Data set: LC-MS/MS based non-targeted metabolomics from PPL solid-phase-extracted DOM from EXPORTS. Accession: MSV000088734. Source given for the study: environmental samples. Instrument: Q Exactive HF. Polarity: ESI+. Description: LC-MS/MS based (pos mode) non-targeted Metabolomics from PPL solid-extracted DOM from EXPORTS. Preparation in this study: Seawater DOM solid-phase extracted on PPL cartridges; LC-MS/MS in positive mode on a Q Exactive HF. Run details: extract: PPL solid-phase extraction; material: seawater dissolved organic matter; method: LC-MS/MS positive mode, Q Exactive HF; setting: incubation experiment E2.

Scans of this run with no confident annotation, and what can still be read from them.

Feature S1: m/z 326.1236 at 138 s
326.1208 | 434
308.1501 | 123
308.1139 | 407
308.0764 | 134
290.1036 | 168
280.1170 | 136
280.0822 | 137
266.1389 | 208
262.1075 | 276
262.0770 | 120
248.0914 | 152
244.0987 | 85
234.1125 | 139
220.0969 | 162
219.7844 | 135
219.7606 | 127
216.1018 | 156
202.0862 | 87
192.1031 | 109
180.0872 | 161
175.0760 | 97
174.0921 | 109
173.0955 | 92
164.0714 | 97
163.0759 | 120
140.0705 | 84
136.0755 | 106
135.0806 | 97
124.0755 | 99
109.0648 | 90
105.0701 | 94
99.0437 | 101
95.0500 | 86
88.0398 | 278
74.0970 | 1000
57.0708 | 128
C15H20NO7+; most likely C15H19NO7 as [M+H]+. No structure assigned. (p = 0.85).
Annotated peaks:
  m/z 57.0708 C4H9+
  m/z 74.0970 C4H12N+
  m/z 88.0398 C3H6NO2+
  m/z 95.0500 C6H7O+
  m/z 99.0437 C5H7O2+
  m/z 105.0701 C8H9+
  m/z 109.0648 C7H9O+
  m/z 124.0755 C7H10NO+
  m/z 135.0806 C9H11O+ (C6H9NO6 lost)
  m/z 136.0755 C8H10NO+ (C7H10O6 lost)
  m/z 140.0705 C7H10NO2+ (C8H10O5 lost)
  m/z 163.0759 C10H11O2+ (C5H9NO5 lost)
  m/z 164.0714 C9H10NO2+ (C6H10O5 lost)
  m/z 174.0921 C11H12NO+ (C4H8O6 lost)
  m/z 175.0760 C11H11O2+ (C4H9NO5 lost)
  m/z 180.0872 C6H14NO5+ (C9H6O2 lost)
  m/z 192.1031 C11H14NO2+ (C4H6O5 lost)
  m/z 202.0862 C12H12NO2+ (C3H8O5 lost)
  m/z 216.1018 C13H14NO2+ (C2H6O5 lost)
  m/z 220.0969 C12H14NO3+ (C3H6O4 lost)
  m/z 234.1125 C13H16NO3+ (C2H4O4 lost)
  m/z 262.1075 C14H16NO4+ (CH2O2 + H2O lost)
  m/z 280.0822 C13H14NO6+ (C2H6O lost)
  m/z 290.1036 C15H16NO5+ (2 H2O lost)
  m/z 308.1139 C15H18NO6+ (H2O lost)
  m/z 326.1208 C15H20NO7+ precursor

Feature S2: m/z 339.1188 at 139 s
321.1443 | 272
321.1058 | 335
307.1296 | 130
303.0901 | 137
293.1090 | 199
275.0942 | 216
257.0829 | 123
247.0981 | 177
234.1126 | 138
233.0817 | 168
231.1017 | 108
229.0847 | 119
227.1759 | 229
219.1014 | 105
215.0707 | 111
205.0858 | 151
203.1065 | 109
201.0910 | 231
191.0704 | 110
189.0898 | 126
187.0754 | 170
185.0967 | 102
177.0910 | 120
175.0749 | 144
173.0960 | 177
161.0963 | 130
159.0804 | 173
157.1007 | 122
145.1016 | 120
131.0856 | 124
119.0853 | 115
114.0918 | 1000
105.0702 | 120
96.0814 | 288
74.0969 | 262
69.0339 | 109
Low-mass fragments fit 161.0963 C11H13O+, 145.1016 C11H13+, 131.0856 C10H11+, 114.0918 C6H12NO+, 105.0702 C8H9+, 96.0814 C6H10N+, 74.0969 C4H12N+, 69.0339 C4H5O+.

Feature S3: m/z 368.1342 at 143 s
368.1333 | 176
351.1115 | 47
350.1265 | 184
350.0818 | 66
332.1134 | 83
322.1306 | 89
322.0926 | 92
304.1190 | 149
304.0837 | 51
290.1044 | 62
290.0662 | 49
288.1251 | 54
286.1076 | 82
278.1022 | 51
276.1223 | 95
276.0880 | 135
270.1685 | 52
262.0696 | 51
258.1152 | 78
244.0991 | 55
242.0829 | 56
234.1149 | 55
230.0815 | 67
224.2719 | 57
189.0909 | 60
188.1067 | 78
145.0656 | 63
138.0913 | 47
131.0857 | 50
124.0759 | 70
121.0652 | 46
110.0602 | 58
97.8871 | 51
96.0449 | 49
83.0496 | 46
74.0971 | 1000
C17H22NO8+; most likely C17H21NO8 as [M+H]+. No structure assigned. (p = 0.84).
Annotated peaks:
  m/z 74.0971 C4H12N+
  m/z 83.0496 C5H7O+
  m/z 96.0449 C5H6NO+
  m/z 110.0602 C6H8NO+
  m/z 121.0652 C8H9O+
  m/z 124.0759 C7H10NO+
  m/z 131.0857 C10H11+
  m/z 138.0913 C8H12NO+
  m/z 145.0656 C10H9O+
  m/z 188.1067 C12H14NO+ (C5H8O7 lost)
  m/z 189.0909 C12H13O2+ (C5H9NO6 lost)
  m/z 230.0815 C13H12NO3+ (C4H10O5 lost)
  m/z 242.0829 C14H12NO3+ (C3H10O5 lost)
  m/z 276.0880 C14H14NO5+ (C3H8O3 lost)
  m/z 286.1076 C16H16NO4+ (CH6O4 lost)
  m/z 290.0662 C14H12NO6+ (C3H10O2 lost)
  m/z 304.1190 C16H18NO5+ (CH2O2 + H2O lost)
  m/z 322.0926 C15H16NO7+ (C2H6O lost)
  m/z 332.1134 C17H18NO6+ (2 H2O lost)
  m/z 368.1333 C17H22NO8+ precursor

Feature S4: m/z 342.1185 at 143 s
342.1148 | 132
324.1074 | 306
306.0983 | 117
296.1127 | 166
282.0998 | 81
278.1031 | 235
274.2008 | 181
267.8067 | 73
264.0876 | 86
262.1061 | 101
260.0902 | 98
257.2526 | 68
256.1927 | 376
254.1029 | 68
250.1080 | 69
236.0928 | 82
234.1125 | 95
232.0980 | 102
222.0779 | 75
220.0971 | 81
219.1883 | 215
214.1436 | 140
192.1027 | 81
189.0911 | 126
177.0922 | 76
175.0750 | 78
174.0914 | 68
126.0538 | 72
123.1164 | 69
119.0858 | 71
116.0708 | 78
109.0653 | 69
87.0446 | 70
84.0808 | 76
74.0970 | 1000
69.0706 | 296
C15H20NO8+; most likely C15H19NO8 as [M+H]+. No structure assigned. (p = 0.87).
Chance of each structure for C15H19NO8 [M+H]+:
  O=C(O)CCCC(NC(Cc1ccc(O)c(O)c1)C(=O)O)C(=O)O 10%
  something else 90%
Annotated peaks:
  m/z 69.0706 C5H9+
  m/z 74.0970 C4H12N+
  m/z 84.0808 C5H10N+
  m/z 87.0446 C4H7O2+
  m/z 109.0653 C7H9O+
  m/z 116.0708 C5H10NO2+
  m/z 119.0858 C9H11+
  m/z 123.1164 C9H15+
  m/z 174.0914 C11H12NO+ (C4H8O7 lost)
  m/z 175.0750 C11H11O2+ (C4H9NO6 lost)
  m/z 177.0922 C11H13O2+ (C4H7NO6 lost)
  m/z 189.0911 C12H13O2+ (C3H7NO6 lost)
  m/z 192.1027 C11H14NO2+ (C4H6O6 lost)
  m/z 220.0971 C12H14NO3+ (C3H6O5 lost)
  m/z 232.0980 C13H14NO3+ (C2H6O5 lost)
  m/z 234.1125 C13H16NO3+ (C2H4O5 lost)
  m/z 236.0928 C12H14NO4+ (C3H6O4 lost)
  m/z 250.1080 C13H16NO4+ (C2H4O4 lost)
  m/z 254.1029 C12H16NO5+ (C3H4O3 lost)
  m/z 264.0876 C13H14NO5+ (C2H6O3 lost)
  m/z 278.1031 C14H16NO5+ (CH2O2 + H2O lost)
  m/z 306.0983 C15H16NO6+ (2 H2O lost)

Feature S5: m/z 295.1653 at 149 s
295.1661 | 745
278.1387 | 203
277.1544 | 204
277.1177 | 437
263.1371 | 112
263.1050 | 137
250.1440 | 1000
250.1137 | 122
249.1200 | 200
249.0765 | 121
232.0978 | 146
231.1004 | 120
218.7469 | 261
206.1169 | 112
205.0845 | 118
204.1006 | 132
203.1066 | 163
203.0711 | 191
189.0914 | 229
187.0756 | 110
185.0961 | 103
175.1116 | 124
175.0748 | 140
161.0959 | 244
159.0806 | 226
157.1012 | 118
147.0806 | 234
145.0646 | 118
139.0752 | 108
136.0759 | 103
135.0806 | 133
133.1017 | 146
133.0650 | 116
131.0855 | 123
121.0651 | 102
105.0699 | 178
Tentative composition C15H23N2O4+. Possibly formed in the source. (p = 0.67).
Annotated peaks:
  m/z 105.0699 C8H9+ (C7H14N2O4 lost)
  m/z 121.0651 C8H9O+ (C7H14N2O3 lost)
  m/z 131.0855 C10H11+ (C5H12N2O4 lost)
  m/z 133.0650 C9H9O+ (C6H14N2O3 lost)
  m/z 133.1017 C10H13+ (C5H10N2O4 lost)
  m/z 135.0806 C9H11O+ (C6H12N2O3 lost)
  m/z 136.0759 C8H10NO+ (C7H13NO3 lost)
  m/z 139.0752 C8H11O2+ (C7H12N2O2 lost)
  m/z 145.0646 C10H9O+ (C5H14N2O3 lost)
  m/z 147.0806 C10H11O+ (C5H12N2O3 lost)
  m/z 157.1012 C12H13+ (C3H10N2O4 lost)
  m/z 159.0806 C11H11O+ (C4H12N2O3 lost)
  m/z 161.0959 C11H13O+ (C4H10N2O3 lost)
  m/z 175.1116 C12H15O+ (C3H8N2O3 lost)
  m/z 185.0961 C13H13O+ (C2H10N2O3 lost)
  m/z 187.0756 C12H11O2+ (C3H12N2O2 lost)
  m/z 189.0914 C12H13O2+ (C3H10N2O2 lost)
  m/z 203.0711 C12H11O3+ (C3H12N2O lost)
  m/z 203.1066 C13H15O2+ (C2H8N2O2 lost)
  m/z 232.0978 C13H14NO3+ (C2H9NO lost)
  m/z 250.1440 C14H20NO3+ (CH3NO lost)
  m/z 278.1387 C15H20NO4+ (NH3 lost)
  m/z 295.1661 C15H23N2O4+ precursor

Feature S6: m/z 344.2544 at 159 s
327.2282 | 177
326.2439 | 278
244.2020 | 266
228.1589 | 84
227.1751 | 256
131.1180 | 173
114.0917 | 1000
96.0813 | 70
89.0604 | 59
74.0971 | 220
C17H34N3O4+; most likely C17H33N3O4 as [M+H]+. No structure assigned. (p = 0.89).
Annotated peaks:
  m/z 74.0971 C4H12N+
  m/z 96.0813 C6H10N+
  m/z 114.0917 C6H12NO+
  m/z 131.1180 C6H15N2O+
  m/z 244.2020 C12H26N3O2+ (C5H8O2 lost)
  m/z 326.2439 C17H32N3O3+ (H2O lost)
  m/z 327.2282 C17H31N2O4+ (NH3 lost)

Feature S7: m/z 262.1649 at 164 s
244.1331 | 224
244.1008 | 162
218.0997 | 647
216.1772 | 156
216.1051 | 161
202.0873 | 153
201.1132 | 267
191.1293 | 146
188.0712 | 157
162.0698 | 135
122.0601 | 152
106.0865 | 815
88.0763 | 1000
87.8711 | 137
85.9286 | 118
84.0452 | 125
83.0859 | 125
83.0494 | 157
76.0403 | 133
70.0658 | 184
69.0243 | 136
Tentative composition C12H24NO5+. (p = 0.67).
Annotated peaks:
  m/z 70.0658 C4H8N+ (C8H16O5 lost)
  m/z 76.0403 C2H6NO2+ (C10H18O3 lost)
  m/z 83.0494 C5H7O+ (C7H17NO4 lost)
  m/z 83.0859 C6H11+ (C6H13NO5 lost)
  m/z 84.0452 C4H6NO+ (C8H18O4 lost)
  m/z 88.0763 C4H10NO+ (C8H14O4 lost)
  m/z 106.0865 C4H12NO2+ (C8H12O3 lost)
  m/z 122.0601 C7H8NO+ (C5H16O4 lost)
  m/z 191.1293 C9H19O4+ (C3H5NO lost)
  m/z 201.1132 C10H17O4+ (C2H7NO lost)

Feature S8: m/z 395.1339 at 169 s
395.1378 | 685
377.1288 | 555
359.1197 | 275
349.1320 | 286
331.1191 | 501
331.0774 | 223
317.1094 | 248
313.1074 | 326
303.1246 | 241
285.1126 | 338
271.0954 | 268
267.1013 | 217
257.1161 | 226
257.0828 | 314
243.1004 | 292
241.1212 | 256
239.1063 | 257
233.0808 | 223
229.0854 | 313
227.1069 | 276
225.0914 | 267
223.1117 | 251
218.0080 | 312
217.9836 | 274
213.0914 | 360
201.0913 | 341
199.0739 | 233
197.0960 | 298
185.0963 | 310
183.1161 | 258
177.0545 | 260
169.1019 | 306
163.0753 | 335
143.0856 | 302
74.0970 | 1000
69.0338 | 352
C19H23O9+; most likely C19H22O9 as [M+H]+. No structure assigned.

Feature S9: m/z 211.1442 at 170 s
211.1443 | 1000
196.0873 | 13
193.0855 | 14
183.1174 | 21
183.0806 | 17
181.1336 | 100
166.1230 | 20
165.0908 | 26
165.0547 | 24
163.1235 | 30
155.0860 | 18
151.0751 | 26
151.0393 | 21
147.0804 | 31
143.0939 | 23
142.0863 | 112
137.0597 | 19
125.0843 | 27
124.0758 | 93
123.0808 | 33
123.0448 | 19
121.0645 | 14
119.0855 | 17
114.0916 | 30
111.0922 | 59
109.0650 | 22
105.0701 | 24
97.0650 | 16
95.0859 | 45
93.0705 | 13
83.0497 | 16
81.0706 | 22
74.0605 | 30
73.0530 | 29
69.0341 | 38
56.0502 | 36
Tentative composition C11H19N2O2+. (p = 0.82).
Annotated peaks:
  m/z 56.0502 C3H6N+ (C8H13NO2 lost)
  m/z 69.0341 C4H5O+ (C7H14N2O lost)
  m/z 74.0605 C3H8NO+ (C8H11NO lost)
  m/z 81.0706 C6H9+ (C5H10N2O2 lost)
  m/z 83.0497 C5H7O+ (C6H12N2O lost)
  m/z 93.0705 C7H9+ (C4H10N2O2 lost)
  m/z 95.0859 C7H11+ (C4H8N2O2 lost)
  m/z 97.0650 C6H9O+ (C5H10N2O lost)
  m/z 105.0701 C8H9+ (C3H10N2O2 lost)
  m/z 109.0650 C7H9O+ (C4H10N2O lost)
  m/z 111.0922 C6H11N2+ (C5H8O2 lost)
  m/z 114.0916 C6H12NO+ (C5H7NO lost)
  m/z 119.0855 C9H11+ (C2H8N2O2 lost)
  m/z 121.0645 C8H9O+ (C3H10N2O lost)
  m/z 123.0448 C7H7O2+ (C4H12N2 lost)
  m/z 123.0808 C8H11O+ (C3H8N2O lost)
  m/z 124.0758 C7H10NO+ (C4H9NO lost)
  m/z 137.0597 C8H9O2+ (C3H10N2 lost)
  m/z 142.0863 C7H12NO2+ (C4H7N lost)
  m/z 147.0804 C10H11O+ (CH8N2O lost)
  m/z 151.0751 C9H11O2+ (C2H8N2 lost)
  m/z 163.1235 C10H15N2+ (CH4O2 lost)
  m/z 165.0908 C10H13O2+ (CH6N2 lost)
  m/z 166.1230 C10H16NO+ (CH3NO lost)
  m/z 181.1336 C10H17N2O+ (CH2O lost)
  m/z 211.1443 C11H19N2O2+ precursor

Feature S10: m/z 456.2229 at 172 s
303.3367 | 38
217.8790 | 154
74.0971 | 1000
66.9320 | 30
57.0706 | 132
Tentative formulas, best first: C22H34NO9+ 0.19. Low-mass fragments fit 74.0971 C4H12N+.

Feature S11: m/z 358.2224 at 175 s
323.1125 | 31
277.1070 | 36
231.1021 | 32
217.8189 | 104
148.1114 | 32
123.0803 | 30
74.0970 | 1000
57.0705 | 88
Tentative formulas, best first: C18H32NO6+ 0.53. Under C18H32NO6+: fragments: 74.0970 C4H12N+, 57.0705 C4H9+.

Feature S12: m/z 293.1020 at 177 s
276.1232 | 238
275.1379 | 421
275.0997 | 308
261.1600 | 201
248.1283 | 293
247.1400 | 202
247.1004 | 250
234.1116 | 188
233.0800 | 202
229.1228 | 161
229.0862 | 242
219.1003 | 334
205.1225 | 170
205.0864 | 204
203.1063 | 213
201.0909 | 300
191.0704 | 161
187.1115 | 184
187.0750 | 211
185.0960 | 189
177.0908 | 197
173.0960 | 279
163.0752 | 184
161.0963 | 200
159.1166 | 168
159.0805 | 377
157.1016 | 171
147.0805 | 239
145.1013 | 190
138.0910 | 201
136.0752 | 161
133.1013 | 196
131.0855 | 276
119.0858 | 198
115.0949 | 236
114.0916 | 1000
Tentative composition C15H17O6+. (p = 0.85).
Annotated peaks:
  m/z 119.0858 C9H11+ (C6H6O6 lost)
  m/z 131.0855 C10H11+ (C5H6O6 lost)
  m/z 133.1013 C10H13+ (C5H4O6 lost)
  m/z 145.1013 C11H13+ (C4H4O6 lost)
  m/z 147.0805 C10H11O+ (C5H6O5 lost)
  m/z 157.1016 C12H13+ (C3H4O6 lost)
  m/z 159.0805 C11H11O+ (C4H6O5 lost)
  m/z 159.1166 C12H15+ (C3H2O6 lost)
  m/z 161.0963 C11H13O+ (C4H4O5 lost)
  m/z 163.0752 C10H11O2+ (C5H6O4 lost)
  m/z 173.0960 C12H13O+ (C3H4O5 lost)
  m/z 177.0908 C11H13O2+ (C4H4O4 lost)
  m/z 185.0960 C13H13O+ (C2H4O5 lost)
  m/z 187.1115 C13H15O+ (C2H2O5 lost)
  m/z 191.0704 C11H11O3+ (C4H6O3 lost)
  m/z 201.0909 C13H13O2+ (C2H4O4 lost)
  m/z 203.1063 C13H15O2+ (C2H2O4 lost)
  m/z 205.0864 C12H13O3+ (C3H4O3 lost)
  m/z 205.1225 C13H17O2+ (C2O4 lost)
  m/z 229.0862 C14H13O3+ (CH2O2 + H2O lost)

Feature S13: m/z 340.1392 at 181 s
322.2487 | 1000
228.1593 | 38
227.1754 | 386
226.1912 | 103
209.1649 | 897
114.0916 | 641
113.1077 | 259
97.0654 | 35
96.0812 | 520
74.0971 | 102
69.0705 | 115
Tentative composition C16H22NO7+. A better scan would help confirm this. Some main peaks are unassigned, so the spectrum may be mixed.

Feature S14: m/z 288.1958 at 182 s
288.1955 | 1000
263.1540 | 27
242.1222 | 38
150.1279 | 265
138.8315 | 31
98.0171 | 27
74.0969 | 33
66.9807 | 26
Ion formula C18H26NO2+; adduct and structure open. A better scan would help confirm this. (p = 0.95).
Annotated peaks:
  m/z 74.0969 C4H12N+
  m/z 150.1279 C10H16N+ (C8H10O2 lost)
  m/z 288.1955 C18H26NO2+ precursor

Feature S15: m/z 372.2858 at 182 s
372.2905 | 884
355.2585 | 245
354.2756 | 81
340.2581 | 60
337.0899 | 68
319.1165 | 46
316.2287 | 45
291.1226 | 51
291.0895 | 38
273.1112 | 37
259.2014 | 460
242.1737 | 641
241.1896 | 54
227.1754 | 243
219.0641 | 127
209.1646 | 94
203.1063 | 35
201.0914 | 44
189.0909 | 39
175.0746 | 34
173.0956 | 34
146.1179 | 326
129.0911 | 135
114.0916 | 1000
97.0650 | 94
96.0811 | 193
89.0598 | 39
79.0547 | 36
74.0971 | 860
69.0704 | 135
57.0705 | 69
Low-mass fragments fit 146.1179 C7H16NO2+, 129.0911 C7H13O2+, 114.0916 C6H12NO+, 97.0650 C6H9O+, 96.0811 C6H10N+, 74.0971 C4H12N+, 69.0704 C5H9+, 57.0705 C4H9+.
